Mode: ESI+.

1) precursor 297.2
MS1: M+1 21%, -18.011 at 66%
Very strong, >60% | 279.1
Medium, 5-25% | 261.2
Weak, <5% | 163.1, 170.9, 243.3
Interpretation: Ion formula probably C18H33O3+. The call may need more than this one scan. Eluted at 95.0 min. Energy setting: 35.

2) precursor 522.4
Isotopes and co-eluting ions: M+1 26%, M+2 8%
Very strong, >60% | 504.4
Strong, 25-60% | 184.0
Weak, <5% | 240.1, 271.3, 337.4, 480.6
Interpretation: Ion formula probably C26H53NO7P+. The call may need more than this one scan. Eluted at 94.4 min. Energy setting: 35.

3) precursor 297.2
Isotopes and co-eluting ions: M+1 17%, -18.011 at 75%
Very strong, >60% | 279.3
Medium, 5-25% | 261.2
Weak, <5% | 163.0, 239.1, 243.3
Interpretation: Ion formula probably C18H33O3+. The call may need more than this one scan. Eluted at 94.4 min. Energy setting: 35.

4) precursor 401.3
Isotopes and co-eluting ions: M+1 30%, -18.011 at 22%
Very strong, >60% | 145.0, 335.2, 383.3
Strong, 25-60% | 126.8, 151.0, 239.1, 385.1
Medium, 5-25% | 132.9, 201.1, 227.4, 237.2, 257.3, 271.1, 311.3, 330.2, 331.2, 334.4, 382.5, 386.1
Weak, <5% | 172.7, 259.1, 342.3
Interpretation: Ion formula probably C22H41O6+. The call may need more than this one scan. Eluted at 96.5 min. Energy setting: 35.

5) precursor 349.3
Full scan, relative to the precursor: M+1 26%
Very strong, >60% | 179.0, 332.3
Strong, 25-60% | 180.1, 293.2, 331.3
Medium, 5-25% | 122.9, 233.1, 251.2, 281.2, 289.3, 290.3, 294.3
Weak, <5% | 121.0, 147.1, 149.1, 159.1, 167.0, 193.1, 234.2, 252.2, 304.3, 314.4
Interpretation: Ion formula probably C22H37O3+. The call may need more than this one scan. Eluted at 95.2 min. Energy setting: 35.

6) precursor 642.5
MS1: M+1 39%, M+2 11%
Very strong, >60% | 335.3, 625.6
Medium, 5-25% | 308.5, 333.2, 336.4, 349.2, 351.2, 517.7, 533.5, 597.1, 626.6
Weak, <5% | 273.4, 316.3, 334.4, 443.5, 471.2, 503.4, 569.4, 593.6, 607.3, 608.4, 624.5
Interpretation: Ion formula probably C36H68NO8+. The call may need more than this one scan. Eluted at 96.0 min. Energy setting: 35.

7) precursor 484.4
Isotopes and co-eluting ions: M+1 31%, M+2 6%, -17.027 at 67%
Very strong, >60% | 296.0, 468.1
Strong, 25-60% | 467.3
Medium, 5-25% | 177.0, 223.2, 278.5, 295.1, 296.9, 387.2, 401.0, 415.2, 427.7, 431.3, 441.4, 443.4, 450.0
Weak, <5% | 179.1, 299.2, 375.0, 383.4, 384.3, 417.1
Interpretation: Ion formula probably C27H50NO6+. The call may need more than this one scan. Eluted at 97.2 min. Energy setting: 35.

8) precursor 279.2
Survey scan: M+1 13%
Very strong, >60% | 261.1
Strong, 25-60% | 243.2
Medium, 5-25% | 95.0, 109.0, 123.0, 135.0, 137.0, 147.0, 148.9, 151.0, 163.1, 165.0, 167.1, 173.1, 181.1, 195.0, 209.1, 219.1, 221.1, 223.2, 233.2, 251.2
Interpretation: Ion formula probably C18H31O2+. The call may need more than this one scan. Eluted at 95.0 min. Energy setting: 35.

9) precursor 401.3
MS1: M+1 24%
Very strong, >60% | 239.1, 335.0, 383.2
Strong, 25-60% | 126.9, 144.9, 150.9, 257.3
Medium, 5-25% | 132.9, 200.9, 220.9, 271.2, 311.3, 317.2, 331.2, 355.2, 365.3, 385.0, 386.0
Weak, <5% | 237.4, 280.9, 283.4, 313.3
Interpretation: Ion formula probably C22H41O6+. The call may need more than this one scan. Eluted at 96.5 min. Energy setting: 35.

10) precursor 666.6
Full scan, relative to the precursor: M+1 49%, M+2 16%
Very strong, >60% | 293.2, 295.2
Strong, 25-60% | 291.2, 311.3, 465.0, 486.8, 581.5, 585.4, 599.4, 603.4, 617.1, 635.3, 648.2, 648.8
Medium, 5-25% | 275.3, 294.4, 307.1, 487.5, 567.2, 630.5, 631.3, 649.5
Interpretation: Ion formula probably C41H80NO5+. The call may need more than this one scan. Eluted at 96.4 min. Energy setting: 35.

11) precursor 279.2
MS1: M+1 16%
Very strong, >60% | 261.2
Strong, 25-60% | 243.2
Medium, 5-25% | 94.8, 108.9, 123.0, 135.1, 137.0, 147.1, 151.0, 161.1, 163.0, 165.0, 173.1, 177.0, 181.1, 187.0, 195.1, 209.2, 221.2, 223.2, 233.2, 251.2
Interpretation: Ion formula probably C18H31O2+. The call may need more than this one scan. Eluted at 94.9 min. Energy setting: 35.

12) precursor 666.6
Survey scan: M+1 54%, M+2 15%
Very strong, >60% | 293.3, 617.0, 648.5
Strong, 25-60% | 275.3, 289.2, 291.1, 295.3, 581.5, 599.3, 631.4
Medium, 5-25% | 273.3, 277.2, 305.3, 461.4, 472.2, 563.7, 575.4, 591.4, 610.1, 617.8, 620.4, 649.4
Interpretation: Ion formula probably C41H80NO5+. The call may need more than this one scan. Eluted at 95.9 min. Energy setting: 35.

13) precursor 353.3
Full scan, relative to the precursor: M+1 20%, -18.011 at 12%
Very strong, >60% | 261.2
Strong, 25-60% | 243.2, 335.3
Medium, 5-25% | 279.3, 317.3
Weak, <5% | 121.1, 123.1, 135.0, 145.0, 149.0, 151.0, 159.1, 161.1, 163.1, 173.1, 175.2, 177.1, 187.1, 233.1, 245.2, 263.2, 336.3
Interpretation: Ion formula probably C21H37O4+. The call may need more than this one scan. Eluted at 95.2 min. Energy setting: 35.

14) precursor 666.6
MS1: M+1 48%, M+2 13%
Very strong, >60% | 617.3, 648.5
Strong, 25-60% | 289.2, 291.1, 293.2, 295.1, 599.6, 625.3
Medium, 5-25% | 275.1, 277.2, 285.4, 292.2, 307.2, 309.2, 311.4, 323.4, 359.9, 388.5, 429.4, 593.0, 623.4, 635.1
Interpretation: Ion formula probably C41H80NO5+. The call may need more than this one scan. Eluted at 94.7 min. Energy setting: 35.

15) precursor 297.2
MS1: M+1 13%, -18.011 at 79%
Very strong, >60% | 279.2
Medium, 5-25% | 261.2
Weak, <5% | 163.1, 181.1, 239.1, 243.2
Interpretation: Ion formula probably C18H33O3+. The call may need more than this one scan. Eluted at 94.3 min. Energy setting: 35.

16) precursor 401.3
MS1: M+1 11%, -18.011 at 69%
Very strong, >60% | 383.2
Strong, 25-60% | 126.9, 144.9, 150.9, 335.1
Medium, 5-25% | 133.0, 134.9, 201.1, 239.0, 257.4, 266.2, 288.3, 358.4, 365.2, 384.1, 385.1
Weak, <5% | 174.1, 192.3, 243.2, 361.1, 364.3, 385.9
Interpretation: Ion formula probably C22H41O6+. The call may need more than this one scan. Eluted at 95.9 min. Energy setting: 35.

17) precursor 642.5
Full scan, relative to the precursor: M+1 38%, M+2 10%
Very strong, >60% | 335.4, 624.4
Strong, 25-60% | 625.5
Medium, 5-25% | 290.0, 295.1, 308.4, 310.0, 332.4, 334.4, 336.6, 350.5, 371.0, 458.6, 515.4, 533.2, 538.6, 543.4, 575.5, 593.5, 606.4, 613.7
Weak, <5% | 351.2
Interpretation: Ion formula probably C36H68NO8+. The call may need more than this one scan. Eluted at 95.5 min. Energy setting: 35.

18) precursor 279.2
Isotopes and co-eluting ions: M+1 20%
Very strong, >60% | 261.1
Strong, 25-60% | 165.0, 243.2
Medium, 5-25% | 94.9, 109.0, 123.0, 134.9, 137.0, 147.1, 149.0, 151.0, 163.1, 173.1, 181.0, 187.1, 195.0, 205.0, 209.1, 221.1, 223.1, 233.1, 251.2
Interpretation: Ion formula probably C18H31O2+. The call may need more than this one scan. Eluted at 94.4 min. Energy setting: 35.

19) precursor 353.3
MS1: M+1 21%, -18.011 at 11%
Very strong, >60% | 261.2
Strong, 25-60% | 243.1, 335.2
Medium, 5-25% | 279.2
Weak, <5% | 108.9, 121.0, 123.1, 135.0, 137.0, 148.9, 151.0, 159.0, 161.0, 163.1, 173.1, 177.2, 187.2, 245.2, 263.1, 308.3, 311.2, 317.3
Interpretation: Ion formula probably C21H37O4+. The call may need more than this one scan. Eluted at 95.0 min. Energy setting: 35.

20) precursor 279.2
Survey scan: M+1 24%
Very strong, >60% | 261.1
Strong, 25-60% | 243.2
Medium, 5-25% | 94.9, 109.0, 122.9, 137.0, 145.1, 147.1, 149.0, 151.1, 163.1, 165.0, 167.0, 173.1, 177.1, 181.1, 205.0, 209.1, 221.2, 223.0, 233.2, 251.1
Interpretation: Ion formula probably C18H31O2+. The call may need more than this one scan. Eluted at 94.3 min. Energy setting: 35.

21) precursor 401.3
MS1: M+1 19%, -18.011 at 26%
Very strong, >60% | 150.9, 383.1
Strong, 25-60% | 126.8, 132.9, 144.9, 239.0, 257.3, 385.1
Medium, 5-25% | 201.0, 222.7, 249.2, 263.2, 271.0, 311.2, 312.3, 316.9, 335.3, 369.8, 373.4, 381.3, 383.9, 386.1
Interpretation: Ion formula probably C22H41O6+. The call may need more than this one scan. Eluted at 96.1 min. Energy setting: 35.

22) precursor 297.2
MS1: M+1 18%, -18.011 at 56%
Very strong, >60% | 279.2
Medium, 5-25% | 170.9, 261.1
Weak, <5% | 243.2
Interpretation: Ion formula probably C18H33O3+. The call may need more than this one scan. Eluted at 94.9 min. Energy setting: 35.

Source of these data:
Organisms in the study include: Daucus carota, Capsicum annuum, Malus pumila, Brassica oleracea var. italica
Acquired on: LTQ-FT (Thermo Fisher Scientific)
Sample: tissue: fruit; organism: Solanum melongena; isolate: KDRI2022_SE62_KP006
Project: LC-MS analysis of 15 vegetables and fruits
